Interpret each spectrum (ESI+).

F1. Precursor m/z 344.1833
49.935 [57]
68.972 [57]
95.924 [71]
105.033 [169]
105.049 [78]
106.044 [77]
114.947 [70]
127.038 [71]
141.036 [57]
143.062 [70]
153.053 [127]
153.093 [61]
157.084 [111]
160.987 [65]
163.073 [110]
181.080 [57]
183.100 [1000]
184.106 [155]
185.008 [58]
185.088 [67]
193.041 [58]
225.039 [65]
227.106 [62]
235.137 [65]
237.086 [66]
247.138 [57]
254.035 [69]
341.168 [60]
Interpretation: Fragment formulas: 183.100 C8H16NaO3+, 105.033 C7H5O+. Ion formula probably C18H27NNaO4+. RT = 1.3 min

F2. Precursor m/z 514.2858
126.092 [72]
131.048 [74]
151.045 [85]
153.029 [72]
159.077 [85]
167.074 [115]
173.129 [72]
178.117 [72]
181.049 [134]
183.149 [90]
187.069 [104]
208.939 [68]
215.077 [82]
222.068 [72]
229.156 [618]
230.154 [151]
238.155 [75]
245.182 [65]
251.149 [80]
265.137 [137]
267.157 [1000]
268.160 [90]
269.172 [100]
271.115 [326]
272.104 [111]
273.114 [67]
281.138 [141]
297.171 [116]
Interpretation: By mass alone: 153.029 C6H5N2O3+, 126.092 C7H12NO+. RT = 3.0 min

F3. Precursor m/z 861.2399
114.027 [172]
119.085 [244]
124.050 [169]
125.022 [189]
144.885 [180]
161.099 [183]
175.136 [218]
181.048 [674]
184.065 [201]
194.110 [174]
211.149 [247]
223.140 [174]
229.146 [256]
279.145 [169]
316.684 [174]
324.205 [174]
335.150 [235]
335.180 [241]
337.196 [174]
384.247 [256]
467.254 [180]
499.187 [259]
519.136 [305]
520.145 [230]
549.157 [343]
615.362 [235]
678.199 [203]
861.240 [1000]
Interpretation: Ion C38H46NaO21+, likely [M+Na]+ of C38H46O21; structure open. Another ion of the same compound would help confirm this. RT = 3.5 min

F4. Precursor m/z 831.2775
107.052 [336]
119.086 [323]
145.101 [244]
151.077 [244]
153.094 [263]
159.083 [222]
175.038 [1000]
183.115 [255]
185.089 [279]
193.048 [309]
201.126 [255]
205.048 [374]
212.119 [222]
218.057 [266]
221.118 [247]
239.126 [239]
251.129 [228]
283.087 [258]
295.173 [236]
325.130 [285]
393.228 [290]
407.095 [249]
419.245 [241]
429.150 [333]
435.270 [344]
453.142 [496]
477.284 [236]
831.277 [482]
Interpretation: By mass alone: 145.101 C11H13+, 119.086 C9H11+. RT = 4.1 min

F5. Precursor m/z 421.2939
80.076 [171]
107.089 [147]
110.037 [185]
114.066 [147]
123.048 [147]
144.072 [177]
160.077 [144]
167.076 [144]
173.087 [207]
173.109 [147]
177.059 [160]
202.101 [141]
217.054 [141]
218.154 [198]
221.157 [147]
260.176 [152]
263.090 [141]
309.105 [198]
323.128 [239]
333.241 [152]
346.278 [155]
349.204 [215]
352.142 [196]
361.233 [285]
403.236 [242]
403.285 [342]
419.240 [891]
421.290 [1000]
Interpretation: Losses from the precursor: H2O to 403.285. By mass alone: 114.066 C4H8N3O+. RT = 4.5 min

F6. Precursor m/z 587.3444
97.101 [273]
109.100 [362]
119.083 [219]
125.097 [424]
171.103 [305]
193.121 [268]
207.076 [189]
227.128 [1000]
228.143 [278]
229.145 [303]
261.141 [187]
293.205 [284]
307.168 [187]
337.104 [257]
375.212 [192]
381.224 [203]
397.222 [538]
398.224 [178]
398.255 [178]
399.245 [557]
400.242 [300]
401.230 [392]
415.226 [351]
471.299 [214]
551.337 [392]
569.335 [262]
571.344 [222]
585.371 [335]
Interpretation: Losses from the precursor: H2O to 569.335. By mass alone: 109.100 C8H13+, 97.101 C7H13+. RT = 5.4 min

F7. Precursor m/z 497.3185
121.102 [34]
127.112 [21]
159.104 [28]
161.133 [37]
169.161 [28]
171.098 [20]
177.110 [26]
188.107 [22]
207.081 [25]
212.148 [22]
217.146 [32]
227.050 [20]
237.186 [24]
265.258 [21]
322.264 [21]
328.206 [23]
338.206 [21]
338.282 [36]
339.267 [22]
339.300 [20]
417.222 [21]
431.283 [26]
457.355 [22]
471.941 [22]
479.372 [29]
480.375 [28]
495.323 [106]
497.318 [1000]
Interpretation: By mass alone: 161.133 C12H17+, 127.112 C8H15O+, 121.102 C9H13+. RT = 6.2 min

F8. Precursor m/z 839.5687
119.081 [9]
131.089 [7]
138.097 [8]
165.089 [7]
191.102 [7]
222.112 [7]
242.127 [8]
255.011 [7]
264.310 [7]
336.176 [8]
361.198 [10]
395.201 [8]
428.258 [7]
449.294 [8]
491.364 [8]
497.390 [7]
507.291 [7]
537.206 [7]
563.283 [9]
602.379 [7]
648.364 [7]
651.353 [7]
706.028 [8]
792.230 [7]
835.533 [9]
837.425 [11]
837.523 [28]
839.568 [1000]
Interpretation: By mass alone: 119.081 C4H11N2O2+. RT = 6.2 min

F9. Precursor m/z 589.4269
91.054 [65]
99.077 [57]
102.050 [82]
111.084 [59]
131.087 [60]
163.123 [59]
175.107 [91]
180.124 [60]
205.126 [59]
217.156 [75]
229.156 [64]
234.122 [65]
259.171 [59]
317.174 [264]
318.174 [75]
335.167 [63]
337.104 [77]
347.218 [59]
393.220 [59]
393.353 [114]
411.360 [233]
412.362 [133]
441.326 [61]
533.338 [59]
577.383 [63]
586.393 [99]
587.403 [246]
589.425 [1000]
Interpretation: By mass alone: 163.123 C10H15N2+, 91.054 C7H7+. RT = 6.7 min

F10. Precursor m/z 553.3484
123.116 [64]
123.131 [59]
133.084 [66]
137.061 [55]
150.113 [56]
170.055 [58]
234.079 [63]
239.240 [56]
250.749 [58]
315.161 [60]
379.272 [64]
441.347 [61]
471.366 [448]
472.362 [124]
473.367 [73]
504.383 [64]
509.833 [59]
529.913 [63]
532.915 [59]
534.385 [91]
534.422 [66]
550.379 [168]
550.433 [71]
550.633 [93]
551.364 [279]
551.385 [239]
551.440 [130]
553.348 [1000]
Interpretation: By mass alone: 170.055 C6H8N3O3+, 150.113 C6H16NO3+. RT = 7.5 min

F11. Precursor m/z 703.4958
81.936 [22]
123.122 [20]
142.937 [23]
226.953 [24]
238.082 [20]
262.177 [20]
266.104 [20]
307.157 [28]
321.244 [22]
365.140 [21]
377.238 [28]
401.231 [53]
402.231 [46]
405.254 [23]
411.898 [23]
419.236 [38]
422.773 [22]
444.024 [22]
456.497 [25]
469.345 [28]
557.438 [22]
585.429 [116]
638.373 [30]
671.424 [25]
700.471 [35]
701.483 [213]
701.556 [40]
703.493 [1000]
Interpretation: Losses from the precursor: C6H10O4 to 557.438. RT = 7.6 min

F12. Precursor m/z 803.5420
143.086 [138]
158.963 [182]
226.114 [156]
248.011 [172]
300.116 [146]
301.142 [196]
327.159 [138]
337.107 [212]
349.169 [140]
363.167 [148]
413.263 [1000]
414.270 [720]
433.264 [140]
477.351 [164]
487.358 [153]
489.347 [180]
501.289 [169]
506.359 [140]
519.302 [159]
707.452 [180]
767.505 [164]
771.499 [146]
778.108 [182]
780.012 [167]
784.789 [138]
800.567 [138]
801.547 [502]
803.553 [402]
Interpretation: Ion formula probably C48H76NaO8+. A better scan would help confirm this. RT = 7.8 min

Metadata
Species named by the depositors: Homo sapiens
MS platform: maXis
Preparation in this study: Swabs of laptop surface extracted and analysed by LC-MS/MS on a Bruker maXis instrument.
Study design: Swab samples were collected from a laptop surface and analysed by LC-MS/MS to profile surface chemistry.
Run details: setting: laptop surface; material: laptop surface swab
Study: laptop v3
Tags: Laptop
